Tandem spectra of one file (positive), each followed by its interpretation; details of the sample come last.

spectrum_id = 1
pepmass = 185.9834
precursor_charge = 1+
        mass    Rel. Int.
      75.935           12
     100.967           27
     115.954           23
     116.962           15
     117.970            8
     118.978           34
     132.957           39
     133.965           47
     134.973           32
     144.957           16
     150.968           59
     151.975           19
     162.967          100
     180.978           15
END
Reads as inorganic or metal-containing ion. It comes off at 2082 s.

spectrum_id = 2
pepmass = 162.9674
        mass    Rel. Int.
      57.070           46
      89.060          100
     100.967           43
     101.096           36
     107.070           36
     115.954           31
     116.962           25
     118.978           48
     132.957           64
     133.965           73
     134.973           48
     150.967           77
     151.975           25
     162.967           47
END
Neutral losses: CO to 134.973, CH2O to 132.957, CO2 to 118.978, CH2O2 to 116.962. No formula scored well. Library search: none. It comes off at 2082 s.

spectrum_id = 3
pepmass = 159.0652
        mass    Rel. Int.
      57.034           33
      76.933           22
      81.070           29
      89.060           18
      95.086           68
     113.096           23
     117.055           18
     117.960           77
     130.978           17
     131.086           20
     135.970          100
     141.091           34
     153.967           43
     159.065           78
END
Ion C7H11O4+, likely [M+H]+ of C7H10O4; structure open. Some main peaks are unassigned, so the spectrum may be mixed. It comes off at 2083 s.

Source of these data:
Sample metadata: run type: blank; method: laboratory 24
Data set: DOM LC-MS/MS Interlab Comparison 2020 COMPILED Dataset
